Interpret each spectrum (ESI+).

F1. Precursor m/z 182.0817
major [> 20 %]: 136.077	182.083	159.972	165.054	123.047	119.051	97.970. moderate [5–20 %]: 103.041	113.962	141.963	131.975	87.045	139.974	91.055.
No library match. No formula scored well. Precursor loses CH2O2 to 136.077. By mass alone: 91.055 C7H7+. Observed at 31 s.

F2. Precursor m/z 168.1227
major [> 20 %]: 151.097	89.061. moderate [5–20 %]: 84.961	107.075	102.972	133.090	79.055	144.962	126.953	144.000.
Likely Triethylene glycol, OCCOCCOCCO (C6H14O4, [M+NH4]+). Observed at 39 s.

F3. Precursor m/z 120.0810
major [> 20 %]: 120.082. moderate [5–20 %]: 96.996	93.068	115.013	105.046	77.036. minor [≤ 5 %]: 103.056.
Best ion formula, uncertain: C8H10N+. Observed at 47 s.

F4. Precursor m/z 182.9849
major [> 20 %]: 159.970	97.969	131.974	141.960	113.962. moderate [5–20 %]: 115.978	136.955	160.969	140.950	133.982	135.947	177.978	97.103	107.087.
Likely inorganic or metal-containing ion. Observed at 74 s.

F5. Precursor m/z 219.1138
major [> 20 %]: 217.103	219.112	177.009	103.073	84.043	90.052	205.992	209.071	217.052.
Best ion formula, uncertain: C12H15N2O2+. A better scan would help confirm this. Observed at 79 s.

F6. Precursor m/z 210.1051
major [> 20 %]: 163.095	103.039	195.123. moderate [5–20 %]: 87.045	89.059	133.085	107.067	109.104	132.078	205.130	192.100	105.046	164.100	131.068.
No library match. No formula scored well. Observed at 88 s.

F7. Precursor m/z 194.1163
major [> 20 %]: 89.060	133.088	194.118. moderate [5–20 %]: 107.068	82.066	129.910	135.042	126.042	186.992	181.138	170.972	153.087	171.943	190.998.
Best ion formula, uncertain: C11H16NO2+. Observed at 92 s.

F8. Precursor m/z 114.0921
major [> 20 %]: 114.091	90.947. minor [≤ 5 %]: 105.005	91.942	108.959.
Best ion formula, uncertain: C6H12NO+. A better scan would help confirm this. Observed at 111 s.

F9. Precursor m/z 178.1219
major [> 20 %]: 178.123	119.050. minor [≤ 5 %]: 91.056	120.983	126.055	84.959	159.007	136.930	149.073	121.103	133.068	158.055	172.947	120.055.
Best ion formula, uncertain: C11H16NO+. Observed at 116 s.

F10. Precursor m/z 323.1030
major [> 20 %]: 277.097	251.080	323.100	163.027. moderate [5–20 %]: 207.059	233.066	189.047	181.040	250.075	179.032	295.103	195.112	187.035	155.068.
Best ion formula, uncertain: C18H15N2O4+. Observed at 127 s.
Peaks:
- 163.027 C8H5NO3+•
- 250.075 C15H10N2O2+•
- 251.080 C15H11N2O2+ loss of C3H4O2
- 277.097 C17H13N2O2+ loss of CH2O2
- 323.100 C18H15N2O4+ precursor

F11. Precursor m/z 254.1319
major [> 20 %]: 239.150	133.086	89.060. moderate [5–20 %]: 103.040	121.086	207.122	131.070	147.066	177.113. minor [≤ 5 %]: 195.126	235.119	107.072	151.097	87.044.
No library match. No formula scored well. Observed at 127 s.

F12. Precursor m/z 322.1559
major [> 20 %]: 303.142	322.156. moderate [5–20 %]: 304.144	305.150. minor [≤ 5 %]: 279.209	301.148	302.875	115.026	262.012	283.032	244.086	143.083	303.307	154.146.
Best ion formula, uncertain: C19H20N3O2+. A better scan would help confirm this. Observed at 133 s.

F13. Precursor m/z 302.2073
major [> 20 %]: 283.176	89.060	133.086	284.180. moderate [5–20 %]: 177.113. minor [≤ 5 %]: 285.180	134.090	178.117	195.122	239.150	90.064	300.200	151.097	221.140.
Probably not a sample metabolite as such: magnesium adduct ion, MgC16H31O2Na+. Observed at 140 s.

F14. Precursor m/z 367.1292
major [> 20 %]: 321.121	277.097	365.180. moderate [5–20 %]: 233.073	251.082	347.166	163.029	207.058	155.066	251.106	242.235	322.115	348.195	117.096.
Best ion formula, uncertain: C20H19N2O5+. Observed at 140 s.
Peaks:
- 251.082 C15H11N2O2+
- 251.106 C17H15O2+
- 277.097 C17H13N2O2+ loss of C3H6O3
- 321.121 C19H17N2O3+ loss of CH2O2

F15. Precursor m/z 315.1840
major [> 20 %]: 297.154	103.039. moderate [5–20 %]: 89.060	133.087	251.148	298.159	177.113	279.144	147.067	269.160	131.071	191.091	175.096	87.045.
Probably not a sample metabolite as such: magnesium adduct ion, MgC15H31O3S+. Observed at 141 s.

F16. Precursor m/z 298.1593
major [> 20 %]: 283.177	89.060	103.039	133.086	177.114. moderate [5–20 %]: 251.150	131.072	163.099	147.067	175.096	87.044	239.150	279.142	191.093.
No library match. No formula scored well. By mass alone: 103.039 C4H7O3+, 89.060 C4H9O2+, 87.044 C4H7O2+. Possible markers: 89.060 (polyethylene glycol unit). Observed at 142 s.

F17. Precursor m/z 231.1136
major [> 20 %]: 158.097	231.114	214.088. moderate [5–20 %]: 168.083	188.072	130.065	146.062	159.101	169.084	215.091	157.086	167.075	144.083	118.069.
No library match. No formula scored well. By mass alone: 130.065 C9H8N+. Possible markers: 130.065 (indole methylene). Observed at 142 s.

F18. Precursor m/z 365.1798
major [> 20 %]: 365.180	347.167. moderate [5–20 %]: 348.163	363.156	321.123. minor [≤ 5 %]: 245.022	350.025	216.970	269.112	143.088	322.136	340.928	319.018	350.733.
Best ion formula, uncertain: C15H26N4NaO5+. Another ion of the same compound would help confirm this. Observed at 143 s.
Peaks:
- 322.136 C13H21N3NaO5+ loss of C2H5N
- 347.167 C15H24N4NaO4+ loss of H2O
- 365.180 C15H26N4NaO5+ precursor

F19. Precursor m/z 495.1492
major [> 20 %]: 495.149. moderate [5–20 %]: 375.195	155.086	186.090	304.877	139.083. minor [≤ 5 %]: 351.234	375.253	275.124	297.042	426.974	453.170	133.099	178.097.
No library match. No formula scored well. By mass alone: 155.086 C12H11+. Observed at 145 s.

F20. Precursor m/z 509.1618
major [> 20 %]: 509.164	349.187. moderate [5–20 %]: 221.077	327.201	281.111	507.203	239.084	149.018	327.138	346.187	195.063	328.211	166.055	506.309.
Best ion formula, uncertain: C22H30NaO12+. A better scan would help confirm this. Observed at 145 s.

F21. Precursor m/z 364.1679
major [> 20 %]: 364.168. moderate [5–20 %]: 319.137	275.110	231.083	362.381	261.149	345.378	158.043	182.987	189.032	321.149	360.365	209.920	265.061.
Best ion formula, uncertain: C21H22N3O3+. A better scan would help confirm this. Observed at 147 s.

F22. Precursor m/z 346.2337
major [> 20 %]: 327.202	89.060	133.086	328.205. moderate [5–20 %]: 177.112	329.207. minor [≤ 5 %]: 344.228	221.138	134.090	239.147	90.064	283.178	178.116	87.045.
[M+NH4]+ of C14H30O8; best candidate, uncertain: heptaethylene glycol, OCCOCCOCCOCCOCCOCCOCCO. The selected precursor is its M+2 isotope peak. Observed at 148 s.

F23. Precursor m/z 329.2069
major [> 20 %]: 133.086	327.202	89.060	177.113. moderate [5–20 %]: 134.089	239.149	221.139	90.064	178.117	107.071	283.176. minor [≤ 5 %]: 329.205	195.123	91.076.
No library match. No formula scored well. By mass alone: 89.060 C4H9O2+. Possible markers: 89.060 (polyethylene glycol unit). Observed at 148 s.

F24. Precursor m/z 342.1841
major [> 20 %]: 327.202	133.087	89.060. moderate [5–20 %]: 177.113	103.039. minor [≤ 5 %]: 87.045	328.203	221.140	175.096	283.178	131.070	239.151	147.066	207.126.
Probably not a sample metabolite as such: magnesium adduct ion, MgC18H28N3S+. Observed at 150 s.

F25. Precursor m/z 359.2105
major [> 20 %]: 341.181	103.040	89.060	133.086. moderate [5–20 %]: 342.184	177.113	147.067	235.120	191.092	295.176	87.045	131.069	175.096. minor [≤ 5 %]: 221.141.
Probably not a sample metabolite as such: magnesium adduct ion, MgC17H35O4S+. Observed at 150 s.

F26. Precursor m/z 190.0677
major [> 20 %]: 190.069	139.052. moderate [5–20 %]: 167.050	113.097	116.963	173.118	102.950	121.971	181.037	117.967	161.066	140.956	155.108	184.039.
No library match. No formula scored well. By mass alone: 113.097 C7H13O+. Observed at 151 s.

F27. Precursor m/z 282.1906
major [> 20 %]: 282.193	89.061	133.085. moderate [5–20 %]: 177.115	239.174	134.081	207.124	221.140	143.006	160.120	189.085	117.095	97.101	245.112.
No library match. No formula scored well. By mass alone: 134.081 C5H12NO3+. Observed at 153 s.

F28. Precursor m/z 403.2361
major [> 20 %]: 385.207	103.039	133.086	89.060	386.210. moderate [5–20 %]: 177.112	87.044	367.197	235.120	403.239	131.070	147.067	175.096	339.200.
Probably not a sample metabolite as such: magnesium adduct ion, MgC14H36N4O6Na+. Observed at 157 s.

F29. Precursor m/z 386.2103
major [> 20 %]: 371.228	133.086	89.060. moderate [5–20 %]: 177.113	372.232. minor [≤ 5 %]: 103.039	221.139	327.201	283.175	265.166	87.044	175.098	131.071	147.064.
Probably not a sample metabolite as such: magnesium adduct ion, MgC13H34N2O9+. A better scan would help confirm this. Observed at 157 s.

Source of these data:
Sample origin: Homo sapiens
Instrument: maXis
Study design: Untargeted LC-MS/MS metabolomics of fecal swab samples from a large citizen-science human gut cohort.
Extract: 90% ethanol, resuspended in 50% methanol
Clinical group: unhealthy (not otherwise specified)
Material: feces
Study: AmericanGut3K dataset
Keywords: Fecal
Accession: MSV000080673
